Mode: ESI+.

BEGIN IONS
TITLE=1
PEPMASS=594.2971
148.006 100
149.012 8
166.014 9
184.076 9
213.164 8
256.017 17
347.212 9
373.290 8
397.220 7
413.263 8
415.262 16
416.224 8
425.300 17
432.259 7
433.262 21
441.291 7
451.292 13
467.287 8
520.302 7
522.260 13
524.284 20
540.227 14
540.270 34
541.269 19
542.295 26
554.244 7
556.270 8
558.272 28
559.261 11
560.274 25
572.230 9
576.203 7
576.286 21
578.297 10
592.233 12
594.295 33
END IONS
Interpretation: Candidate ion formulas, none certain: C33H44N3O5S+ (88% of fragment height). Neutral losses: H2O to 576.286, H2O + NH3 to 559.261, 3 H2O to 540.270. RT 4.4 min.

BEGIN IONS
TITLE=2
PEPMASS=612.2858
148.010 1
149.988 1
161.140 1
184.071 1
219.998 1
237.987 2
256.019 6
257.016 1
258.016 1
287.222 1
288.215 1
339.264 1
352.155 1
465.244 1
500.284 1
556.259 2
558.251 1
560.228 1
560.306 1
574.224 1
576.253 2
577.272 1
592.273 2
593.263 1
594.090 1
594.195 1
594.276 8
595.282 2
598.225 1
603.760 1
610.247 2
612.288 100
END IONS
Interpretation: Best ion formula, uncertain: C32H44NaO10+. The selected precursor is its M+1 isotope peak. RT 4.4 min.

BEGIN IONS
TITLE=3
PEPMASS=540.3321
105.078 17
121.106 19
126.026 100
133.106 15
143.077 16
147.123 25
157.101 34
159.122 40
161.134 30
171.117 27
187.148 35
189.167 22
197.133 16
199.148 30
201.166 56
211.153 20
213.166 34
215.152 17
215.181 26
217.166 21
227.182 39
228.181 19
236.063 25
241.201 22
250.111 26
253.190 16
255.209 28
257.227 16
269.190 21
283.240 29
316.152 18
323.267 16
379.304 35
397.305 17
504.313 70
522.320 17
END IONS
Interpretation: The ion is C29H50NO6S+. Likely class: Steroids and steroid derivatives. Estimated probability 0.98. RT 4.5 min.
Fragment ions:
- 522.320 C29H48NO5S+ (loss of H2O)
- 504.313 C29H46NO4S+ (loss of 2 H2O)
- 283.240 C21H31+
- 255.209 C19H27+
- 250.111 C10H20NO4S+
- 227.182 C14H27S+
- 201.166 C12H25S+
- 199.148 C15H19+
- 197.133 C15H17+
- 189.167 C11H25S+
- 187.148 C14H19+
- 171.117 C13H15+
- 161.134 C9H21S+
- 157.101 C12H13+

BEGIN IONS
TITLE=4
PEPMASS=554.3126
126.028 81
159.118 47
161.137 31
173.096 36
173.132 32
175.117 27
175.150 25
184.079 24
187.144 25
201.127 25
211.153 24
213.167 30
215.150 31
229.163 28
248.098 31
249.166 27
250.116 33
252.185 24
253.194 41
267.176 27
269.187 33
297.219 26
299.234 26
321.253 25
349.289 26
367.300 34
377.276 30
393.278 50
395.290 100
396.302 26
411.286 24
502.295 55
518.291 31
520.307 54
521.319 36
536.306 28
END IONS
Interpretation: Best ion formula, uncertain: C29H48NO7S+. This scan alone may not settle the call. Estimated probability 0.75. RT 4.5 min.
Fragment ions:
- 536.306 C29H46NO6S+ (loss of H2O)
- 518.291 C29H44NO5S+ (loss of 2 H2O)
- 411.286 C27H39O3+ (loss of C2H9NO4S)
- 395.290 C27H39O2+ (loss of C2H9NO5S)
- 299.234 C21H31O+
- 297.219 C21H29O+
- 253.194 C19H25+
- 249.166 C16H25S+
- 229.163 C13H25OS+
- 213.167 C13H25S+
- 211.153 C13H23S+
- 201.127 C14H17O+
- 184.079 C9H14NOS+
- 175.150 C10H23S+
- 173.132 C13H17+
- 173.096 C12H13O+
- 159.118 C12H15+

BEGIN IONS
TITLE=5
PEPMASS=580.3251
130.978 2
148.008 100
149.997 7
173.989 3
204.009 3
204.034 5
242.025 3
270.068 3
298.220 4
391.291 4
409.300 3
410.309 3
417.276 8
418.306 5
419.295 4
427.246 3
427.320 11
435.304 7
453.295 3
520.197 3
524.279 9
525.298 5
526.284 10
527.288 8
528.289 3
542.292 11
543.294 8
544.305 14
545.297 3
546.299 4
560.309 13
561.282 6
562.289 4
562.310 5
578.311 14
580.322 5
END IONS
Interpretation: Ion C29H51NNaO7S+, likely [M+Na]+ of C29H51NO7S; structure open. Some main peaks are unassigned, so the spectrum may be mixed. RT 4.6 min.

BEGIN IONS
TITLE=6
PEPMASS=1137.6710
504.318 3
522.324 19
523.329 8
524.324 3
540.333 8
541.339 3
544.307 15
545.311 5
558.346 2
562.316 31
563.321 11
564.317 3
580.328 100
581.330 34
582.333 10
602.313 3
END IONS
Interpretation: Best ion formula, uncertain: C58H102N2NaO14S2+. Some main peaks are unassigned, so the spectrum may be mixed. RT 4.7 min.

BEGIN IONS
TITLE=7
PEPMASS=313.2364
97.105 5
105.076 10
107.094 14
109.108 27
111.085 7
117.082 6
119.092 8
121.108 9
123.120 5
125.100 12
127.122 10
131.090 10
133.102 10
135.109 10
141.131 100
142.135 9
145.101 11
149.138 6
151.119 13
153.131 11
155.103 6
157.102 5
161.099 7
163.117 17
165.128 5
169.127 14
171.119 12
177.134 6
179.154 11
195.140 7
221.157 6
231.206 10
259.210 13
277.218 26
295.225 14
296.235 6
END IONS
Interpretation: Best ion formula, uncertain: C18H33O4+. Some main peaks are unassigned, so the spectrum may be mixed. RT 4.8 min.

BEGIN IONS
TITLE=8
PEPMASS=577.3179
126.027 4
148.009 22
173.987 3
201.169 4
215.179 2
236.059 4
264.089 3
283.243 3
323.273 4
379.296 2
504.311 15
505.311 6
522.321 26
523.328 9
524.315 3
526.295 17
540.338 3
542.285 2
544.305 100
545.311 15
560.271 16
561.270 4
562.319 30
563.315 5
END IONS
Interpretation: Best ion formula, uncertain: C33H46NaO7+. Another ion of the same compound would help confirm this. Some main peaks are unassigned, so the spectrum may be mixed. RT 4.8 min.

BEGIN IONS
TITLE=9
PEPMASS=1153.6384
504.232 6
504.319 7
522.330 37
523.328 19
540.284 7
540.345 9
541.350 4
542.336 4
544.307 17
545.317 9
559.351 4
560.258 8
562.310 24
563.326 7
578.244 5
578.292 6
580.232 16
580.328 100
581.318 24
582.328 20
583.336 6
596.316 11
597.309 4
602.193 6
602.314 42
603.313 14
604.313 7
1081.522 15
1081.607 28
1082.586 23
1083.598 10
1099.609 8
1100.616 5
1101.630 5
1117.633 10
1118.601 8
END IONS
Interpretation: Best ion formula, uncertain: C58H102KN2O14S2+. Another ion of the same compound would help confirm this. Some main peaks are unassigned, so the spectrum may be mixed. RT 4.8 min.

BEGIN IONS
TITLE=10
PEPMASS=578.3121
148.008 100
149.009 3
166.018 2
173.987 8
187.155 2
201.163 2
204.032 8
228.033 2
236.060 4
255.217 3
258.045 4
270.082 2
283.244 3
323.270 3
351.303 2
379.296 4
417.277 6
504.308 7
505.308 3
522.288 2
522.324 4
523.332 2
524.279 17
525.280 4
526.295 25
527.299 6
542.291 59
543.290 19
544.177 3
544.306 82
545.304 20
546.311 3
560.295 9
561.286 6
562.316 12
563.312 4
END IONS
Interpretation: Ion C29H49NNaO7S+, likely [M+Na]+ of C29H49NO7S; structure open. RT 5.0 min.

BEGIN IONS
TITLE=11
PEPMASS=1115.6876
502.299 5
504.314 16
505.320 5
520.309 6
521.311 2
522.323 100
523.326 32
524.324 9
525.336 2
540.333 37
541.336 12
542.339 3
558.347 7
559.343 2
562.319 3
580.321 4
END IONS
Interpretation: The ion is C58H103N2O14S2+. Another ion of the same compound would help confirm this. Some main peaks are unassigned, so the spectrum may be mixed. RT 5.0 min.

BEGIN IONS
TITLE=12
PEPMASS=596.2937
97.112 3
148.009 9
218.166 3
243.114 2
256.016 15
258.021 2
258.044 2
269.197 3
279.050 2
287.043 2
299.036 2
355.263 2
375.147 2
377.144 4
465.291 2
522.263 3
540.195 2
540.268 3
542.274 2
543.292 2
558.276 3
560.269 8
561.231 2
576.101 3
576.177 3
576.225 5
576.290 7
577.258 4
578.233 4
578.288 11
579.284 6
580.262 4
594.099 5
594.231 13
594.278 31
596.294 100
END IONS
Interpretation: Neutral losses: HF to 576.290, 2 H2O to 560.269. RT 5.0 min.

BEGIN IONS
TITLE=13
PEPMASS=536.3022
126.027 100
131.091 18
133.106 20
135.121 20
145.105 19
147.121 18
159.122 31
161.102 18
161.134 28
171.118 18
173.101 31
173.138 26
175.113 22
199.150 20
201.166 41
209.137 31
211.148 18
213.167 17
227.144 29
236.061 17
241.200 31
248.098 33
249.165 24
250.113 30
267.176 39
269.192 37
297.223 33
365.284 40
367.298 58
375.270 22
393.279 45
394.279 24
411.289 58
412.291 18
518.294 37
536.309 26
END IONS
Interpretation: The ion is C29H46NO6S+. This scan alone may not settle the call. Estimated probability 0.93. RT 5.0 min.
Fragment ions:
- 536.309 precursor
- 518.294 C29H44NO5S+ (loss of H2O)
- 394.279 C23H40NO2S+ (loss of C6H6O4)
- 367.298 C26H39O+ (loss of C3H7NO5S)
- 250.113 C10H20NO4S+
- 241.200 C15H29S+
- 213.167 C13H25S+
- 211.148 C16H19+
- 201.166 C12H25S+
- 199.150 C12H23S+
- 175.113 C12H15O+
- 173.101 C9H17OS+
- 171.118 C10H19S+
- 161.134 C9H21S+
- 147.121 C8H19S+
- 145.105 C8H17S+
- 133.106 C7H17S+

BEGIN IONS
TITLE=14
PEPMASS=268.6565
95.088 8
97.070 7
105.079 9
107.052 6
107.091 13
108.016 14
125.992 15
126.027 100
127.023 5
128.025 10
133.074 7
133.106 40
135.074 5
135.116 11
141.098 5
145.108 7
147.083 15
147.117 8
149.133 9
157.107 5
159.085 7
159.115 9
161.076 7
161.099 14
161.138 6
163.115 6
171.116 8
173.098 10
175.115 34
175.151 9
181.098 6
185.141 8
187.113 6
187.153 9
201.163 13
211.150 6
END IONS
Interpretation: Unknown. RT 5.0 min.

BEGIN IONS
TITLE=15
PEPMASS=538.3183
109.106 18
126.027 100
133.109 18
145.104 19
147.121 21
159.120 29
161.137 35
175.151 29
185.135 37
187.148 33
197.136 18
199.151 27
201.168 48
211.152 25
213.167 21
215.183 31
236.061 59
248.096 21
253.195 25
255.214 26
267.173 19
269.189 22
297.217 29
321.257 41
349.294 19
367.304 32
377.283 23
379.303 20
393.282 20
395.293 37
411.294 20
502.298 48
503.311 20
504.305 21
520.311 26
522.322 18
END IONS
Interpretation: The ion is C29H48NO6S+. This scan alone may not settle the call. Estimated probability 0.95. RT 5.1 min.
Fragment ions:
- 520.311 C29H46NO5S+ (loss of H2O)
- 502.298 C29H44NO4S+ (loss of 2 H2O)
- 411.294 C24H43O3S+ (loss of C5H5NO3)
- 367.304 C23H43OS+ (loss of C6H5NO5)
- 269.189 C19H25O+
- 267.173 C19H23O+
- 255.214 C16H31S+
- 253.195 C19H25+
- 248.096 C10H18NO4S+
- 215.183 C13H27S+
- 213.167 C13H25S+
- 211.152 C13H23S+
- 201.168 C12H25S+
- 199.151 C12H23S+
- 197.136 C12H21S+
- 187.148 C14H19+
- 185.135 C11H21S+
- 175.151 C10H23S+
- 161.137 C9H21S+
- 159.120 C9H19S+
- 147.121 C8H19S+
- 145.104 C8H17S+

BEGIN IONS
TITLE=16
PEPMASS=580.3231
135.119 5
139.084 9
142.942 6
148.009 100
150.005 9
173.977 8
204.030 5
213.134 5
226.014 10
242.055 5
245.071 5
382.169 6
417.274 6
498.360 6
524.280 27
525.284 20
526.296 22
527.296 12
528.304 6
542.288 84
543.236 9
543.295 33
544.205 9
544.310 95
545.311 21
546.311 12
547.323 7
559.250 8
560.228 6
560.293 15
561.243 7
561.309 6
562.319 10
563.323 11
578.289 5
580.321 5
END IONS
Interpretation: The ion is C29H51NNaO7S+. RT 5.1 min.

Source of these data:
Source given for the study: animalia
Mass spectrometer: maXis
Preparation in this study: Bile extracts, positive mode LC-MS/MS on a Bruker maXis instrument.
Method: positive mode LC-MS/MS, maXis
Material: bile
Project: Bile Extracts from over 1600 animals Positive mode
